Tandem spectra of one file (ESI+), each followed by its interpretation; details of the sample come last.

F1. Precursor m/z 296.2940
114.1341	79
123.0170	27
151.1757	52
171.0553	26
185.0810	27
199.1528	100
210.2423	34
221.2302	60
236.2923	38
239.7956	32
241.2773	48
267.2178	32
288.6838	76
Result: Ion formula C19H38NO+; adduct and structure open. A better scan would help confirm this. Some main peaks are unassigned, so the spectrum may be mixed. It comes off at 1106 s.

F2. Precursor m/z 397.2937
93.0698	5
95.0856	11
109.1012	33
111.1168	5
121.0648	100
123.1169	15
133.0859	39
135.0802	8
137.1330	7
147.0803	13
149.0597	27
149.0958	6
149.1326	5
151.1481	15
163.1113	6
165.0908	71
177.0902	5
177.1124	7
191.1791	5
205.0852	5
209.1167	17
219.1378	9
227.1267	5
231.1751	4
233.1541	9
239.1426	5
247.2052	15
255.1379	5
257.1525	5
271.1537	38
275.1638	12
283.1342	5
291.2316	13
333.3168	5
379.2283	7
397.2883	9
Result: [M+H]+ of C23H40O5; a weak lead is nonoxynol 4, CCCCCCCCCc1ccc(OCCOCCOCCOCCO)cc1 or something close to it. It comes off at 1106 s.
Fragment ions: 93.0698 C7H9+; 95.0856 C7H11+; 109.1012 C8H13+; 111.1168 C8H15+; 121.0648 C8H9O+; 123.1169 C9H15+; 135.0802 C9H11O+; 137.1330 C10H17+; 147.0803 C10H11O+; 149.0597 C9H9O2+; 149.0958 C10H13O+; 149.1326 C11H17+; 151.1481 C11H19+; 163.1113 C11H15O+; 165.0908 C10H13O2+; 177.0902 C11H13O2+; 191.1791 C14H23+; 205.0852 C12H13O3+; 209.1167 C12H17O3+; 227.1267 C12H19O4+; 247.2052 C17H27O+; 271.1537 C14H23O5+; 291.2316 C19H31O2+
Possible structures for C23H40O5 [M+H]+ (probability): nonoxynol 4, CCCCCCCCCc1ccc(OCCOCCOCCOCCO)cc1 (0.08); CCCCCCC(C)(C)c1ccc(OCCOCCOCCOCCO)cc1 (0.06); not listed (0.86)

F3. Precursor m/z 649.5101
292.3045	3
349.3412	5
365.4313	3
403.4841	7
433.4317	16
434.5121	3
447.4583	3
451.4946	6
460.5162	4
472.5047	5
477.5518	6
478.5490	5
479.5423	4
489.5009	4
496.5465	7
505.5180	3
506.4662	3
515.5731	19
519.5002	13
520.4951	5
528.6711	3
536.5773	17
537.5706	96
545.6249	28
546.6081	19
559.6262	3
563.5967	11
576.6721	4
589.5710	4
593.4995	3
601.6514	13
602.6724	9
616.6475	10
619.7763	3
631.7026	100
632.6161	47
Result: Likely inorganic or metal-containing ion. It comes off at 1112 s.

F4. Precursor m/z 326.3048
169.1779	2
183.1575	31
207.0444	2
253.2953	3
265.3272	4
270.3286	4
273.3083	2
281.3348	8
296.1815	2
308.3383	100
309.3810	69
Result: Best ion formula, uncertain: C20H40NO2+. Some main peaks are unassigned, so the spectrum may be mixed. It comes off at 1113 s.

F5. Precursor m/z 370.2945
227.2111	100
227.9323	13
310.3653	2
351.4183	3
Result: Ion formula C21H40NO4+; adduct and structure open. A better scan would help confirm this. It comes off at 1116 s.

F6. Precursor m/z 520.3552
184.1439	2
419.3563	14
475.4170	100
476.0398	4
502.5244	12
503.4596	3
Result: Best ion formula, uncertain: C30H51NO4P+. A better scan would help confirm this. Some main peaks are unassigned, so the spectrum may be mixed. It comes off at 1119 s.

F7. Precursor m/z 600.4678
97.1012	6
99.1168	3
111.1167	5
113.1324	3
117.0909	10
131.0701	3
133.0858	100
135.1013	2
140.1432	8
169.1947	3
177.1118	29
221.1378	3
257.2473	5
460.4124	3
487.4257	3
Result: Likely Polidocanol, CCCCCCCCCCCCOCCOCCOCCOCCOCCOCCOCCOCCOCCO or a close isomer (C30H62O10, [M+NH4]+). Class: Organooxygen compounds. It comes off at 1119 s.
Fragment ions: 97.1012 C7H13+; 111.1167 C8H15+; 117.0909 C6H13O2+; 133.0858 C6H13O3+; 177.1118 C8H17O4+; 257.2473 C16H33O2+
Possible structures for C30H62O10 [M+NH4]+ (probability): Polidocanol, CCCCCCCCCCCCOCCOCCOCCOCCOCCOCCOCCOCCOCCO (0.90); not listed (0.10)

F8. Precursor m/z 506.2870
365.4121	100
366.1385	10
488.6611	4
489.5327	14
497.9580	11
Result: Ion formula C24H45NO8P+; adduct and structure open. A better scan would help confirm this. Some main peaks are unassigned, so the spectrum may be mixed. It comes off at 1121 s.

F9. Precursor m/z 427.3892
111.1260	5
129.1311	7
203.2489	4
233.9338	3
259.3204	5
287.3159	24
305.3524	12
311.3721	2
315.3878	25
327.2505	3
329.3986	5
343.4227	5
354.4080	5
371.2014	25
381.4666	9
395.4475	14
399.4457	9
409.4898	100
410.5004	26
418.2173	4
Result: Best ion formula, uncertain: C25H51N2O3+. A better scan would help confirm this. It comes off at 1122 s.

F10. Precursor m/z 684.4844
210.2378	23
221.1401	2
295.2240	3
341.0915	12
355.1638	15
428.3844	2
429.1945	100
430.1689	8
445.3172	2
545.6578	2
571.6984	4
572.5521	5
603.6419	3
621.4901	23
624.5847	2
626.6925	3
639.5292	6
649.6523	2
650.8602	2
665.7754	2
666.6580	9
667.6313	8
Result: Likely siloxane background ion. A better scan would help confirm this. It comes off at 1127 s.

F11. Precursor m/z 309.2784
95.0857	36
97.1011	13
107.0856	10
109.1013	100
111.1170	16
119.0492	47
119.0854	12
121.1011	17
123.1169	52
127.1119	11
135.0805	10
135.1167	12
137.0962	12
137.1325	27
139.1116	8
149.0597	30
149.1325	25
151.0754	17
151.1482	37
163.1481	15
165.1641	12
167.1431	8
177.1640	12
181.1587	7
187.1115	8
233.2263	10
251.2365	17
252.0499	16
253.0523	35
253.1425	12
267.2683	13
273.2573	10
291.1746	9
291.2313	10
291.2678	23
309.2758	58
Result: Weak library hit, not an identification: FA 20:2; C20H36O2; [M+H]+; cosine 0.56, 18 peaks. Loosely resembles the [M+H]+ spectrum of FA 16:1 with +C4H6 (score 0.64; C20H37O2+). Candidate ion formulas, none certain: C20H37O2+ (score 0.89, explains 87%). Under C20H37O2+: fragments: 291.2678 C20H35O+, 273.2573 C20H33+, 267.2683 C18H35O+, 251.2365 C17H31O+, 233.2263 C17H29+, 181.1587 C12H21O+, 177.1640 C13H21+, 167.1431 C11H19O+, 165.1641 C12H21+, 163.1481 C12H19+, 151.1482 C11H19+, 149.1325 C11H17+, 139.1116 C9H15O+, 137.1325 C10H17+, 137.0962 C9H13O+, 135.1167 C10H15+, 135.0805 C9H11O+, 127.1119 C8H15O+, 123.1169 C9H15+, 121.1011 C9H13+, 119.0854 C9H11+, 111.1170 C8H15+, 109.1013 C8H13+, 107.0856 C8H11+, 97.1011 C7H13+, 95.0857 C7H11+. Losses from the precursor: H2O to 291.2678, C2H2O to 267.2683. It comes off at 1127 s.

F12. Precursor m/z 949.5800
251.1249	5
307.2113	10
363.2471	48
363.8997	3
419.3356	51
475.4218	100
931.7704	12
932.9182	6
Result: Best ion formula, uncertain: C56H87O8P2+. A better scan would help confirm this. It comes off at 1130 s.

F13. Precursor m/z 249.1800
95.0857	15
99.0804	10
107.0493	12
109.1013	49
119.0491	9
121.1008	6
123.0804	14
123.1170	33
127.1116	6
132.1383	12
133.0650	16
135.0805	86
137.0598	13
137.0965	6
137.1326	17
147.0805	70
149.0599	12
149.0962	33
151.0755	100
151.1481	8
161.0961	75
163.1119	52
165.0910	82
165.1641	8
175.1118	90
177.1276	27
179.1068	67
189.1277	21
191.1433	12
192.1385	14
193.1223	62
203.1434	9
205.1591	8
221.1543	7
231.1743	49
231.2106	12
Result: Fragments with one fitting formula: 132.1383 C7H18NO+. It comes off at 1130 s.

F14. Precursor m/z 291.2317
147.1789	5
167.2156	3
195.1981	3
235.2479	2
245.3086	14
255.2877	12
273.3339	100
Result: Ion formula C19H31O2+; adduct and structure open. A better scan would help confirm this. Some main peaks are unassigned, so the spectrum may be mixed. It comes off at 1131 s.

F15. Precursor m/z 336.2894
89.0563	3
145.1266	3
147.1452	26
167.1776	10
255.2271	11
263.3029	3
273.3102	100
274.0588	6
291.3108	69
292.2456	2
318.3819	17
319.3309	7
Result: Best ion formula, uncertain: C21H38NO2+. Some main peaks are unassigned, so the spectrum may be mixed. It comes off at 1134 s.

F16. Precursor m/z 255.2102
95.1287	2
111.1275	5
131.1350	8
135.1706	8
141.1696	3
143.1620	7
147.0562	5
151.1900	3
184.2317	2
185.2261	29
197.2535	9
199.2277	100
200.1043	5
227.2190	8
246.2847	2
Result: Ion formula C19H27+; adduct and structure open. Another ion of the same compound would help confirm this. Some main peaks are unassigned, so the spectrum may be mixed. It comes off at 1141 s.

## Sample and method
Organism: Homo sapiens
Acquired on: LTQ Orbitrap Velos
Sample metadata: method: lipidomics LC-MS/MS positive mode, HSS T3 column, LTQ Orbitrap Velos; time: 24 h; treatment: icMERS-CoV infection; material: primary human airway epithelial cells
Study: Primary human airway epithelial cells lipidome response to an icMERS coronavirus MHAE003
